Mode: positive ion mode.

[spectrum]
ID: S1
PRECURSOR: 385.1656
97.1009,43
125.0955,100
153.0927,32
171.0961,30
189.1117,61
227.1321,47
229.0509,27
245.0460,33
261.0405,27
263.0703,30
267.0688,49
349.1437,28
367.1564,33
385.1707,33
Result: Mass differences fit 2 H2O to 349.1437. Fragments with one fitting formula: 97.1009 C7H13+. Retention time: 4.0 min.

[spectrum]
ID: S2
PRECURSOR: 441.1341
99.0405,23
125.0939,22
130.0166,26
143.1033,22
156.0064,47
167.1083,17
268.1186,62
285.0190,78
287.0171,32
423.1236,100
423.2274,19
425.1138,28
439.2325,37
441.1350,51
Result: Mass differences fit H2O to 423.1236. Retention time: 4.0 min.

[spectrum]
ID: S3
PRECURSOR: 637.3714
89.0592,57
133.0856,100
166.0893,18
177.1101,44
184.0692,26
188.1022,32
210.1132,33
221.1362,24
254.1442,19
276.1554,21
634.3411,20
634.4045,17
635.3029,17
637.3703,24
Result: Fragments with one fitting formula: 133.0856 C6H13O3+, 89.0592 C4H9O2+. Often a marker: 133.0856 (polyethylene glycol unit), 89.0592 (polyethylene glycol unit); isomers are possible. Retention time: 3.5 min.

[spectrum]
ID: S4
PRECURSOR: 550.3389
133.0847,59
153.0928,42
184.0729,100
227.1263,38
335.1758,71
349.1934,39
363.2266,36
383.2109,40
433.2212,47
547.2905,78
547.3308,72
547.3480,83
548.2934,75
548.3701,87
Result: Unknown. Retention time: 4.4 min.

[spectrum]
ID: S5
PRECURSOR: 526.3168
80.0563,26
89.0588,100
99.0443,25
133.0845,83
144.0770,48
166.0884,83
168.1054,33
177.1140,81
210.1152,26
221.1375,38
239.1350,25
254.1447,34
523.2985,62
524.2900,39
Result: Fragments with one fitting formula: 99.0443 C5H7O2+, 89.0588 C4H9O2+. Often a marker: 89.0588 (polyethylene glycol unit); isomers are possible. Retention time: 3.7 min.

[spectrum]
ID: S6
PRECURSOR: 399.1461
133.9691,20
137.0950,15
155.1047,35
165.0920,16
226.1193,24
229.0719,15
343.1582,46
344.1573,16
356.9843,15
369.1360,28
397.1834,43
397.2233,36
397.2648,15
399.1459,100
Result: Mass differences fit CH2O to 369.1360. Retention time: 3.5 min.

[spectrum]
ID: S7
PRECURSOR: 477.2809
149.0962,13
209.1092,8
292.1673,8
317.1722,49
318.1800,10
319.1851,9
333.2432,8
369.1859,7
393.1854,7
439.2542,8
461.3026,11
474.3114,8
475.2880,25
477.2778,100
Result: Fragments with one fitting formula: 149.0962 C10H13O+. Retention time: 4.8 min.

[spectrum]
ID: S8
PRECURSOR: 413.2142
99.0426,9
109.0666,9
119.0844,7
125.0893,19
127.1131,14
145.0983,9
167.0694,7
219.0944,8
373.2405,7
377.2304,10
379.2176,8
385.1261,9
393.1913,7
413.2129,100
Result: Ion formula probably C19H34NaO8+. Retention time: 3.8 min.

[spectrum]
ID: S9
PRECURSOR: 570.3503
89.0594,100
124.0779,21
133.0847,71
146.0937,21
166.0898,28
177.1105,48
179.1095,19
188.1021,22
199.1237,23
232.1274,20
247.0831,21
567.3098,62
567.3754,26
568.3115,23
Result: Fragments with one fitting formula: 89.0594 C4H9O2+. Often a marker: 89.0594 (polyethylene glycol unit); isomers are possible. Retention time: 3.8 min.

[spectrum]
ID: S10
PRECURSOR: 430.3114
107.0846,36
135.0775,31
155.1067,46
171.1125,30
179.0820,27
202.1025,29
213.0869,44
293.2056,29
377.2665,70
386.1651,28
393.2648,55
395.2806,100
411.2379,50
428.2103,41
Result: Fragments with one fitting formula: 171.1125 C8H15N2O2+, 155.1067 C9H15O2+, 107.0846 C8H11+. Retention time: 4.3 min.

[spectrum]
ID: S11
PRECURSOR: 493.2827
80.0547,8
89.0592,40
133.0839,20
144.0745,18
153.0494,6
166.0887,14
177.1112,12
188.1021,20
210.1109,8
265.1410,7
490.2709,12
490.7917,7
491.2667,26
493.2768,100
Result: Fragments with one fitting formula: 89.0592 C4H9O2+. Often a marker: 89.0592 (polyethylene glycol unit); isomers are possible. Retention time: 3.6 min.

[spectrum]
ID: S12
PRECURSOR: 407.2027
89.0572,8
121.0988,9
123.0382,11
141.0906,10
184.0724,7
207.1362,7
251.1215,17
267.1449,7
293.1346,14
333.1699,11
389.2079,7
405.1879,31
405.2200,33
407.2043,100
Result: Fragments with one fitting formula: 141.0906 C8H13O2+. Retention time: 3.5 min.

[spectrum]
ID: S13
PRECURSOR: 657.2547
107.0460,4
133.0838,5
141.0529,4
181.0489,100 <C9H9O4+>
182.0516,12
184.0727,9
199.0575,7
322.1532,4
325.0878,6
343.0988,24
379.2014,4
415.1364,6 <C22H23O8+>
654.3383,8
655.3265,7
Result: Ion formula probably C34H41O13+. This scan alone may not settle the call. Estimated probability 0.83. Retention time: 3.6 min.

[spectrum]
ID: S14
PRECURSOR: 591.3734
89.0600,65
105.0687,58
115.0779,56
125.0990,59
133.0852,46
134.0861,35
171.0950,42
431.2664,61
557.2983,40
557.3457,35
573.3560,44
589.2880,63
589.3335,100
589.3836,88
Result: Fragments with one fitting formula: 89.0600 C4H9O2+. Often a marker: 89.0600 (polyethylene glycol unit); isomers are possible. Retention time: 4.7 min.

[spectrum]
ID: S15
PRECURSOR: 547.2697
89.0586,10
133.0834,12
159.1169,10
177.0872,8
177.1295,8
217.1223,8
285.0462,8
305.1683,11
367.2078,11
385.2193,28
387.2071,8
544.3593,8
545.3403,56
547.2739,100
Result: Fragments with one fitting formula: 159.1169 C12H15+. Retention time: 4.7 min.

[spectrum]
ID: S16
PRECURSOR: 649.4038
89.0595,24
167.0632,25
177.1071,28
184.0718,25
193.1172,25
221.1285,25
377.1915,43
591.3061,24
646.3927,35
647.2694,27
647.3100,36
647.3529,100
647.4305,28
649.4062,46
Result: Fragments with one fitting formula: 89.0595 C4H9O2+. Often a marker: 89.0595 (polyethylene glycol unit); isomers are possible. Retention time: 4.5 min.

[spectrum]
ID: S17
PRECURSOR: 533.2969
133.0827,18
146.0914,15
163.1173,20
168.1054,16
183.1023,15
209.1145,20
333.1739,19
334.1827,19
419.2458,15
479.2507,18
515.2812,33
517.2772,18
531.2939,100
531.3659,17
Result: Fragments with one fitting formula: 146.0914 C5H12N3O2+. Retention time: 4.4 min.

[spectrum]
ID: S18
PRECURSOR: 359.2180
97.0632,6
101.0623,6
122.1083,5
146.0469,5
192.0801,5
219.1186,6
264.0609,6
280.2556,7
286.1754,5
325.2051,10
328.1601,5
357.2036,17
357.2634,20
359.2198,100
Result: Ion formula probably C20H32NaO4+. This scan alone may not settle the call. Retention time: 4.6 min.

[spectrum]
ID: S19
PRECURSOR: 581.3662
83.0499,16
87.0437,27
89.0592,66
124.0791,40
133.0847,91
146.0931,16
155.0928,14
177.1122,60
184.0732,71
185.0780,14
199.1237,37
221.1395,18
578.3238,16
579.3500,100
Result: Fragments with one fitting formula: 89.0592 C4H9O2+, 87.0437 C4H7O2+. Often a marker: 89.0592 (polyethylene glycol unit); isomers are possible. Retention time: 3.8 min.

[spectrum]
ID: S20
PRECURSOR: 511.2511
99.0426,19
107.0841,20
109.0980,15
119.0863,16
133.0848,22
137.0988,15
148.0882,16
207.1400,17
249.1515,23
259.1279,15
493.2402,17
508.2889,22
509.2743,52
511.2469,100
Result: Mass differences fit H2O to 493.2402. Retention time: 4.2 min.

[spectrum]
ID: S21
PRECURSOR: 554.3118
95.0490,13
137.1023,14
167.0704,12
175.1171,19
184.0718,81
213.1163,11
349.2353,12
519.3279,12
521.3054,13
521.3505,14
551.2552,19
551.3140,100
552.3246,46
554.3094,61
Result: Fragments with one fitting formula: 167.0704 C9H11O3+, 95.0490 C6H7O+. Retention time: 4.3 min.

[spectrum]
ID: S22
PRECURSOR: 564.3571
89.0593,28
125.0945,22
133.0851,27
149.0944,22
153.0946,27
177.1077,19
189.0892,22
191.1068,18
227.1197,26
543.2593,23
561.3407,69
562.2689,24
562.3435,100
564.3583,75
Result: Fragments with one fitting formula: 89.0593 C4H9O2+. Often a marker: 89.0593 (polyethylene glycol unit); isomers are possible. Retention time: 4.6 min.

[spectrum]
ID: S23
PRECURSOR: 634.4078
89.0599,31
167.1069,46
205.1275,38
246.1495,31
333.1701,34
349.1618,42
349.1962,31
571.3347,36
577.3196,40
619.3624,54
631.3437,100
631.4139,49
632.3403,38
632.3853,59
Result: Fragments with one fitting formula: 167.1069 C10H15O2+, 89.0599 C4H9O2+. Often a marker: 89.0599 (polyethylene glycol unit); isomers are possible. Retention time: 4.6 min.

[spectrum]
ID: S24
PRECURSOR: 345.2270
81.0346,6
95.0850,8 <C7H11+>
97.0269,41
123.1145,5
125.0991,6
127.0398,6
145.1020,7
161.0827,5
183.1742,100 <C12H23O+>
184.1772,26
203.0830,7
279.1613,7
279.1934,20
310.8392,5
Result: C18H33O6+; most likely C18H32O6 as [M+H]+. No structure assigned. Estimated probability 0.81. Retention time: 4.7 min.
Possible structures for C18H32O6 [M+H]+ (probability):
2-(2-dodecanoyloxypropanoyloxy)propanoic acid, CCCCCCCCCCCC(=O)OC(C)C(=O)OC(C)C(=O)O: 30%
not listed: 70%

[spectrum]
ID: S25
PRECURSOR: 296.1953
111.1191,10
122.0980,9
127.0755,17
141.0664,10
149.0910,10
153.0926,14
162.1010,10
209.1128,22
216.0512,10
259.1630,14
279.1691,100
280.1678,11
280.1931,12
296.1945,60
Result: Mass differences fit NH3 to 279.1691. Fragments with one fitting formula: 127.0755 C7H11O2+. Retention time: 3.9 min.

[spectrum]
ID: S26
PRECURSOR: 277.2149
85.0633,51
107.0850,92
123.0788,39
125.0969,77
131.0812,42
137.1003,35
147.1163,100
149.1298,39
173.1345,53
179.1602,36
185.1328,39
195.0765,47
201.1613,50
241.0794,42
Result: Fragments with one fitting formula: 147.1163 C11H15+, 107.0850 C8H11+. Retention time: 3.8 min.

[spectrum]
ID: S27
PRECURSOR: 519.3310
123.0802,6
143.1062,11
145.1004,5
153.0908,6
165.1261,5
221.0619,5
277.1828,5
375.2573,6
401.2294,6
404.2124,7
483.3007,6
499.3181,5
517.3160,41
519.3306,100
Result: Ion formula probably C30H47O7+. Retention time: 4.5 min.

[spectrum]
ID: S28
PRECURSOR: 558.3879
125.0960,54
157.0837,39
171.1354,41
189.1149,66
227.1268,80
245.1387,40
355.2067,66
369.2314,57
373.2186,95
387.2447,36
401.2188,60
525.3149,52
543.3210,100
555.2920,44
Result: Ion formula probably C26H56NO11+. Retention time: 4.8 min.

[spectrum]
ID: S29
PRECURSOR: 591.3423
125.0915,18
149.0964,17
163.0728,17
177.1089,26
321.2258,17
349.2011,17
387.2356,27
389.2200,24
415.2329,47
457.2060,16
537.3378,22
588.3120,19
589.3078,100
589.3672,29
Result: Fragments with one fitting formula: 149.0964 C10H13O+. Retention time: 4.4 min.
